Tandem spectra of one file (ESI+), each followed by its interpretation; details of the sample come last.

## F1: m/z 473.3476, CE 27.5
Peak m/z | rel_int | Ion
473.3472 | 100 | C26H49O7+ (precursor)
95.0861 | 49 | C7H11+
81.0706 | 45 | C6H9+
69.0707 | 35 | C5H9+
109.1016 | 32 | C8H13+
83.0861 | 30 | C6H11+
343.2845 | 29 | C20H39O4+ (C6H10O3 lost)
455.3376 | 26 | C26H47O6+ (H2O lost)
67.0551 | 25 | C5H7+
57.0708 | 25 | C4H9+
399.3108 | 24 | C23H43O5+ (C3H6O2 lost)
97.1016 | 23 | C7H13+
121.1015 | 23 | C9H13+
135.1170 | 21 | C10H15+
381.2997 | 20 | C23H41O4+ (C3H8O3 lost)
71.0864 | 18 | C5H11+
55.0552 | 17 | C4H7+
149.1328 | 15 | C11H17+
Result: Best ion formula, uncertain: C26H49O7+.

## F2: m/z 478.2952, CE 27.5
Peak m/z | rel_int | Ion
107.0495 | 100 | C7H7O+
180.1019 | 86 | C10H14NO2+
478.2951 | 29 | C30H40NO4+ (precursor)
149.0598 | 20 | C9H9O2+
120.0810 | 12 | C8H10N+
299.2006 | 7 | C20H27O2+ (C10H13NO2 lost)
79.0548 | 5 | C6H7+
105.0703 | 5 | C8H9+
197.1326 | 2 | 
133.1015 | 2 | 
281.1902 | 2 | 
119.0857 | 2 | 
239.1804 | 2 | 
316.0910 | 2 | 
93.0704 | 1 | 
95.0859 | 1 | 
121.1007 | 1 | 
135.1167 | 1 | 
Result: Best ion formula, uncertain: C30H40NO4+.

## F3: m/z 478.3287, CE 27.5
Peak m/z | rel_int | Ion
478.3291 | 100 | C24H49NO6P+ (precursor)
86.0971 | 94 | C5H12N+
163.0154 | 35 | C5H8O4P+
125.0001 | 25 | C2H6O4P+
71.0737 | 14 | 
184.0737 | 10 | C5H15NO4P+
57.0709 | 8 | C4H9+
95.0859 | 6 | C7H11+
85.1018 | 6 | C6H13+
181.0260 | 6 | C5H10O5P+
71.0862 | 5 | C5H11+
81.0705 | 4 | C6H9+
419.2560 | 4 | C21H40O6P+ (C3H9N lost)
83.0861 | 2 | 
98.9845 | 2 | 
65.0394 | 2 | 
283.2624 | 2 | 
56.0504 | 1 | 
Result: Likely the lipid LPC 16:0 (C24H50NO7P, [M+H-H2O]+).

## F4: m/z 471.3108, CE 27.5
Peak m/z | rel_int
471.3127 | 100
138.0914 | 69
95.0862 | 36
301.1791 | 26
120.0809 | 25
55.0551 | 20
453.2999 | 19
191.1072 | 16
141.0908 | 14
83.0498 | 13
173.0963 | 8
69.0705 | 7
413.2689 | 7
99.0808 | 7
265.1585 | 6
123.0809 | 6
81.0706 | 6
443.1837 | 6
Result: Precursor loses H2O to 453.2999. Low-mass fragments fit 141.0908 C8H13O2+, 138.0914 C8H12NO+, 123.0809 C8H11O+, 120.0809 C8H10N+, 99.0808 C6H11O+. Often a marker: 120.0809 (phenylalanine immonium); isomers are possible.

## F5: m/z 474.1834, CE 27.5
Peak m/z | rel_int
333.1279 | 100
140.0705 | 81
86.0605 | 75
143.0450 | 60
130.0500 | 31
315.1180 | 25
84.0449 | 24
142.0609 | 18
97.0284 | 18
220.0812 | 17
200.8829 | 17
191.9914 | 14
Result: Low-mass fragments fit 143.0450 C5H7N2O3+, 142.0609 C5H8N3O2+, 140.0705 C7H10NO2+, 130.0500 C5H8NO3+, 97.0284 C5H5O2+, 86.0605 C4H8NO+, 84.0449 C4H6NO+. Often a marker: 84.0449 (glutamate or glutamine fragment); isomers are possible. Tentative formulas, best first: C18H28N5O10+ (score 0.19, explains 94%).

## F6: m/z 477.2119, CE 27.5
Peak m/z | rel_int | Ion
137.0597 | 100 | C8H9O2+
151.0752 | 34 | C9H11O2+
85.0290 | 30 | C4H5O2+
71.0499 | 27 | C4H7O+
175.0755 | 25 | C11H11O2+
189.0907 | 18 | C12H13O2+
367.1524 | 17 | 
161.0597 | 12 | C10H9O2+
301.1791 | 12 | C19H25O3+ (C6H8O6 lost)
195.1018 | 11 | C11H15O3+
163.0752 | 11 | C10H11O2+
331.1532 | 11 | 
227.1062 | 9 | C15H15O2+
95.0859 | 9 | C7H11+
385.1634 | 9 | 
177.0544 | 8 | C10H9O3+
255.1019 | 7 | C16H15O3+
355.1537 | 5 | C21H23O5+ (C4H10O4 lost)
Result: C25H33O9+; most likely C25H32O9 as [M+H]+. No structure assigned.

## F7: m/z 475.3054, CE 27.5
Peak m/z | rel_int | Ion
475.3050 | 100 | C28H43O6+ (precursor)
457.2932 | 54 | 
299.1643 | 28 | C19H23O3+ (C9H20O3 lost)
95.0861 | 27 | C7H11+
439.2834 | 26 | C28H39O4+ (2 H2O lost)
301.1801 | 25 | C19H25O3+ (C9H18O3 lost)
111.0804 | 17 | C7H11O+
81.0706 | 16 | C6H9+
225.1262 | 14 | 
95.0494 | 12 | C6H7O+
175.0752 | 12 | C11H11O2+
113.0963 | 11 | C7H13O+
253.1586 | 11 | C18H21O+
179.1434 | 11 | C12H19O+
121.1013 | 11 | C9H13+
83.0861 | 10 | C6H11+
141.1275 | 10 | C9H17O+
213.1275 | 10 | C15H17O+
Result: Ion formula C28H43O6+; adduct and structure open. Class: Steroids and steroid derivatives.

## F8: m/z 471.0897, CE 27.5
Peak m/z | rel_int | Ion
471.0896 | 100 | C21H20NaO11+ (precursor)
308.0293 | 13 | C15H9NaO6+•
309.0365 | 3 | C15H10NaO6+ (C6H10O5 lost)
185.0423 | 3 | C6H10NaO5+
85.0288 | 1 | C4H5O2+
173.7882 | 1 | 
287.9200 | 1 | 
330.3312 | 1 | 
58.0205 | 1 | 
Result: Likely Kaempferol-3-O-glucoside, O=c1c(OC2OC(CO)C(O)C(O)C2O)c(-c2ccc(O)cc2)oc2cc(O)cc(O)c12 or a close isomer (C21H20O11, [M+Na]+). Class: Flavonoids.
Chance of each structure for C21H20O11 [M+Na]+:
  Kaempferol-3-O-glucoside, O=c1c(OC2OC(CO)C(O)C(O)C2O)c(-c2ccc(O)cc2)oc2cc(O)cc(O)c12 (78%)
  kaempferol 3-O-glucofuranoside, O=c1c(OC2OC(C(O)CO)C(O)C2O)c(-c2ccc(O)cc2)oc2cc(O)cc(O)c12 (4%)
  something else (18%)

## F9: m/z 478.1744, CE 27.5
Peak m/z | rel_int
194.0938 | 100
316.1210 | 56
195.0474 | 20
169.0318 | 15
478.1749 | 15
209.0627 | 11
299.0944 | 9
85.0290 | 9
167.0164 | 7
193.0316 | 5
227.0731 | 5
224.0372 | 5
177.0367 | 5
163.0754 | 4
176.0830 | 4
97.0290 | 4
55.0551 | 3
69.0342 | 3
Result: Precursor loses C6H10O5 to 316.1210. Tentative formulas, best first: C20H32NO10S+ (score 0.80, explains 89%). Under C20H32NO10S+: fragment formulas: 316.1210 C14H22NO5S+, 299.0944 C14H19O5S+, 224.0372 C10H10NO3S+, 209.0627 C11H13O2S+, 195.0474 C10H11O2S+, 193.0316 C10H9O2S+, 177.0367 C10H9OS+, 169.0318 C8H9O2S+, 167.0164 C8H7O2S+, 163.0754 C10H11O2+, 85.0290 C4H5O2+.

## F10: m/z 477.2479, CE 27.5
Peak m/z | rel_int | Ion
297.1855 | 100 | C20H25O2+ (C6H12O6 lost)
417.2299 | 65 | 
169.1005 | 61 | C13H13+
107.0856 | 57 | C8H11+
95.0499 | 56 | C6H7O+
279.1744 | 55 | C20H23O+ (C6H14O7 lost)
209.1323 | 50 | C16H17+
181.1011 | 49 | C14H13+
119.0858 | 48 | C9H11+
195.1170 | 47 | C15H15+
357.2062 | 47 | C22H29O4+ (C4H8O4 lost)
145.1016 | 43 | C11H13+
105.0703 | 42 | C8H9+
157.1011 | 42 | C12H13+
171.1166 | 41 | C13H15+
143.0857 | 39 | C11H11+
133.1011 | 38 | C10H13+
183.1167 | 37 | C14H15+
Result: C26H37O8+; most likely C26H36O8 as [M+H]+. No structure assigned.

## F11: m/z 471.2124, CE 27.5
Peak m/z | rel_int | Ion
471.2122 | 100 | C25H31N2O7+ (precursor)
271.1075 | 30 | C15H15N2O3+
435.1909 | 23 | C25H27N2O5+ (2 H2O lost)
253.0970 | 22 | C15H13N2O2+
243.1127 | 19 | C14H15N2O2+
453.2008 | 18 | 
147.0440 | 14 | C9H7O2+
381.1447 | 10 | C21H21N2O5+ (C4H10O2 lost)
242.1052 | 8 | C14H14N2O2+•
335.1381 | 5 | 
363.1347 | 4 | 
393.1438 | 4 | C22H21N2O5+ (C3H10O2 lost)
391.1646 | 4 | C23H23N2O4+ (C2H8O3 lost)
375.1344 | 4 | C22H19N2O4+ (C3H12O3 lost)
407.1968 | 3 | C24H27N2O4+ (CH2O2 + H2O lost)
119.0495 | 3 | C8H7O+
347.1016 | 3 | 
362.1262 | 3 | 
Result: C25H31N2O7+; most likely C25H30N2O7 as [M+H]+. No structure assigned.

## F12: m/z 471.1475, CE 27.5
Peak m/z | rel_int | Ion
471.1469 | 100 | C19H28NaO12+ (precursor)
317.0837 | 5 | C11H18NaO9+ (C8H10O3 lost)
339.1031 | 3 | 
163.0394 | 2 | C9H7O3+
291.1340 | 2 | 
147.0440 | 1 | C9H7O2+
309.1436 | 1 | 
125.1654 | 1 | 
275.0722 | 1 | 
63.9516 | 1 | 
64.0653 | 1 | 
99.0447 | 1 | C5H7O2+
116.8746 | 1 | 
161.0289 | 1 | 
295.8222 | 1 | 
359.1631 | 1 | 
424.9209 | 1 | 
438.7386 | 1 | 
Result: C19H28NaO12+; most likely C19H28O12 as [M+Na]+. No structure assigned.

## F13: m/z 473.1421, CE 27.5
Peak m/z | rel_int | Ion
473.1416 | 100 | C22H26NaO10+ (precursor)
301.1794 | 2 | C19H25O3+ (C3HNaO7 lost)
121.0650 | 1 | C8H9O+
371.1868 | 1 | 
223.1130 | 1 | 
311.1659 | 1 | 
265.1606 | 1 | 
81.0703 | 1 | C6H9+
95.0859 | 1 | C7H11+
133.0999 | 1 | 
131.0860 | 1 | C10H11+
176.0943 | 1 | 
Result: Best ion formula, uncertain: C22H26NaO10+.

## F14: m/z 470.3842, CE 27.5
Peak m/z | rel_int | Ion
407.3153 | 100 | C25H43O4+ (C2H9NO lost)
389.3053 | 69 | C25H41O3+ (C2H11NO2 lost)
109.1017 | 13 | C8H13+
69.0708 | 11 | C5H9+
131.0497 | 10 | C9H7O+
127.0390 | 9 | C6H7O3+
83.0865 | 8 | C6H11+
123.1167 | 7 | C9H15+
57.0709 | 7 | 
270.2322 | 6 | 
303.8861 | 6 | 
309.9506 | 6 | 
71.0861 | 6 | C5H11+
112.8951 | 6 | 
109.0651 | 5 | C7H9O+
61.0773 | 5 | 
Result: Best ion formula, uncertain: C27H52NO5+.

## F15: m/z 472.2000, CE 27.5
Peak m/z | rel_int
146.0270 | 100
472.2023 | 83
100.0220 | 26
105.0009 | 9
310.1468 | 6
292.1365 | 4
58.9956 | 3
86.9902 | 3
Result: Tentative formulas, best first: C22H34NO8S+ (score 0.48, explains 93%).

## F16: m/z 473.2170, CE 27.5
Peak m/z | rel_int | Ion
311.1634 | 100 | 
431.2065 | 89 | C24H31O7+ (C2H2O lost)
293.1526 | 84 | 
161.0960 | 83 | C11H13O+
265.1586 | 75 | C19H21O+
105.0703 | 66 | C8H9+
371.1837 | 52 | 
195.1174 | 49 | C15H15+
473.2166 | 47 | C26H33O8+ (precursor)
251.1433 | 45 | C18H19O+
223.1121 | 42 | C16H15O+
281.1539 | 40 | C19H21O2+ (C7H12O6 lost)
353.1744 | 40 | C22H25O4+ (C4H8O4 lost)
143.0857 | 39 | C11H11+
121.0651 | 39 | C8H9O+
263.1434 | 37 | C19H19O+
181.1010 | 36 | C14H13+
247.1479 | 36 | C19H19+
Result: Ion formula C26H33O8+; adduct and structure open.

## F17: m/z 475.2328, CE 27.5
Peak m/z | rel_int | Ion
313.1796 | 100 | C20H25O3+ (C6H10O5 lost)
355.1903 | 68 | C22H27O4+ (C4H8O4 lost)
205.1221 | 65 | C13H17O2+
373.2012 | 51 | C22H29O5+ (C4H6O3 lost)
83.0499 | 48 | C5H7O+
111.0444 | 45 | C6H7O2+
79.0550 | 43 | C6H7+
153.0546 | 42 | C8H9O3+
107.0497 | 41 | C7H7O+
149.0960 | 32 | C10H13O+
295.1689 | 31 | C20H23O2+ (C6H12O6 lost)
143.0857 | 28 | C11H11+
119.0857 | 26 | C9H11+
135.0805 | 26 | C9H11O+
107.0860 | 22 | C8H11+
121.1013 | 20 | C9H13+
135.0441 | 20 | C8H7O2+
137.0960 | 19 | C9H13O+
Result: C26H35O8+; most likely C26H34O8 as [M+H]+. No structure assigned.

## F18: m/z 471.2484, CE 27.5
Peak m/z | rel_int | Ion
471.2482 | 100 | C22H41NaO7P+ (precursor)
134.9817 | 15 | CH5NaO4P+
95.0859 | 7 | C7H11+
67.0549 | 6 | C5H7+
81.0706 | 3 | C6H9+
79.0548 | 3 | C6H7+
131.0494 | 2 | C9H7O+
247.7630 | 2 | 
69.0707 | 2 | C5H9+
263.1798 | 2 | C20H23+
93.0703 | 1 | C7H9+
309.3257 | 1 | 
91.0546 | 1 | C7H7+
183.8684 | 1 | 
409.0087 | 1 | 
142.0518 | 1 | 
187.2407 | 1 | 
Result: [M+Na]+ of C22H41O7P; a weak lead is CCCCCC=CCC=CCCCCCCCC(=O)OCC(O)COP(=O)(O)OC or something close to it. Class: Glycerophospholipids.
Chance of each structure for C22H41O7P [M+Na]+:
  CCCCCC=CCC=CCCCCCCCC(=O)OCC(O)COP(=O)(O)OC (52%)
  CCCCCC=CCC=CCCCCCCCC(=O)OC(CO)COP(=O)(O)OC (in silico) (4%)
  something else (44%)

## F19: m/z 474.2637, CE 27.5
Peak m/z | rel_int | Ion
221.1324 | 100 | C17H17+
107.0496 | 81 | C7H7O+
474.2640 | 70 | C30H36NO4+ (precursor)
134.0965 | 63 | C9H12N+
206.1091 | 54 | C16H14+•
131.0856 | 34 | C10H11+
179.0855 | 30 | C14H11+
193.1011 | 26 | C15H13+
223.1482 | 24 | C17H19+
181.1012 | 22 | C14H13+
191.0853 | 20 | C15H11+
93.0704 | 18 | C7H9+
194.1205 | 16 | 
192.1019 | 15 | C11H14NO2+
195.1168 | 14 | C15H15+
167.0854 | 12 | C13H11+
149.0595 | 12 | C9H9O2+
208.1245 | 11 | C16H16+•
Result: Best ion formula, uncertain: C30H36NO4+.

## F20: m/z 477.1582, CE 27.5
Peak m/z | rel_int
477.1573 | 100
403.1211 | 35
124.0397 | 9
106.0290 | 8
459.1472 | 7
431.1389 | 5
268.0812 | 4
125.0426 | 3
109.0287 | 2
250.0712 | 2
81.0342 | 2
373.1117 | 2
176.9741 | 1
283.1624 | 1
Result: Precursor loses H2O to 459.1472. Low-mass fragments fit 124.0397 C6H6NO2+, 109.0287 C6H5O2+.

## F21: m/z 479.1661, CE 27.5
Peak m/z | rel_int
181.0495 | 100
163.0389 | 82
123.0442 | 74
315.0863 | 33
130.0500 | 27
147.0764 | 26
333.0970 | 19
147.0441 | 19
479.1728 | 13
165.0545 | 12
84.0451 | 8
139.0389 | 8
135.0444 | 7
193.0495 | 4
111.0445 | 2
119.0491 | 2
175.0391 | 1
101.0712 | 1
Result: Tentative formulas, best first: C22H27N2O10+ (score 0.70, explains 95%). Under C22H27N2O10+: assigned ions: 333.0970 C17H17O7+, 315.0863 C17H15O6+, 193.0495 C10H9O4+, 181.0495 C9H9O4+, 165.0545 C9H9O3+, 163.0389 C9H7O3+, 147.0764 C5H11N2O3+, 147.0441 C9H7O2+, 139.0389 C7H7O3+, 135.0444 C8H7O2+, 130.0500 C5H8NO3+, 123.0442 C7H7O2+, 84.0451 C4H6NO+.

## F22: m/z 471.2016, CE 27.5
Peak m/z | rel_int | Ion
105.0340 | 100 | C7H5O+
81.0706 | 65 | C6H9+
109.0652 | 54 | C7H9O+
271.1327 | 49 | C17H19O3+
289.1437 | 45 | C17H21O4+ (C9H10O4 lost)
225.1271 | 43 | C16H17O+
253.1223 | 37 | C17H17O2+
243.1375 | 28 | C16H19O2+
411.1798 | 21 | C24H27O6+ (C2H4O2 lost)
197.1328 | 21 | C15H17+
199.1120 | 18 | C14H15O+
207.1171 | 17 | C16H15+
393.1706 | 15 | C24H25O5+ (C2H6O3 lost)
163.0756 | 15 | C10H11O2+
349.1638 | 14 | 
235.1120 | 14 | C17H15O+
145.0648 | 14 | C10H9O+
155.0856 | 12 | C12H11+
Result: C26H31O8+; most likely C26H30O8 as [M+H]+. No structure assigned.
Chance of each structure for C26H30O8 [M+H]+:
  CC1(C)OCC(C(OC(=O)c2ccccc2)C2OC(C)(C)OC2COC(=O)c2ccccc2)O1 (15%)
  CC1(C)OCC(C2OC(C)(C)OC2C(COC(=O)c2ccccc2)OC(=O)c2ccccc2)O1 (8%)
  CC1(C)OC(COC(=O)c2ccccc2)C2OC(C)(C)OC(COC(=O)c3ccccc3)C2O1 (7%)
  CC1(C)OC(Cc2ccccc2C(=O)O)C2OC(C)(C)OC(COC(=O)c3ccccc3)C2O1 (5%)
  CC(C)OC1(COC(=O)c2ccccc2)OC(COC(=O)c2ccccc2)C2OC(C)(C)OC21 (4%)
  something else (61%)

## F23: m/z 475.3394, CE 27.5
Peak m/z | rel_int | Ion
475.3397 | 100 | C27H48NaO5+ (precursor)
93.0703 | 2 | C7H9+
67.0549 | 2 | C5H7+
81.0706 | 2 | C6H9+
79.0549 | 1 | C6H7+
107.0853 | 1 | C8H11+
431.3506 | 1 | C26H48NaO3+ (CO2 lost)
95.0861 | 1 | C7H11+
83.0859 | 1 | C6H11+
384.2896 | 1 | 
91.0545 | 1 | C7H7+
Result: Best ion formula, uncertain: C27H48NaO5+.

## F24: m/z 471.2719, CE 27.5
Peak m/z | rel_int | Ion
471.2712 | 100 | C26H40NaO6+ (precursor)
135.0805 | 25 | C9H11O+
411.2506 | 23 | C24H36NaO4+ (C2H4O2 lost)
107.0859 | 2 | C8H11+
109.1013 | 1 | C8H13+
313.7272 | 1 | 
365.9292 | 1 | 
107.9686 | 1 | 
Result: Best ion formula, uncertain: C26H40NaO6+.
Chance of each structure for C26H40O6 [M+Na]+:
  Antrocamol LT2, COC1=C(OC)C(OC(C)=O)C(CC=C(C)CCC=C(C)CC(O)C=C(C)C)C(C)C1=O (13%)
  something else (87%)

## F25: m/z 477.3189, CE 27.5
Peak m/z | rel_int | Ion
477.3189 | 100 | C26H46NaO6+ (precursor)
445.2931 | 9 | C25H42NaO5+ (CH4O lost)
81.0705 | 3 | C6H9+
105.0702 | 2 | C8H9+
198.1508 | 2 | 
93.8818 | 2 | 
167.9080 | 2 | 
414.4432 | 2 | 
Result: Best ion formula, uncertain: C26H46NaO6+.

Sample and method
Source given for the study: Taxus wallichiana var. chinensis
Acquired on: Q Exactive
Dataset: Reference metabolome of Taxus wallichiana var. chinensis, several tissues, redundant spectra removed
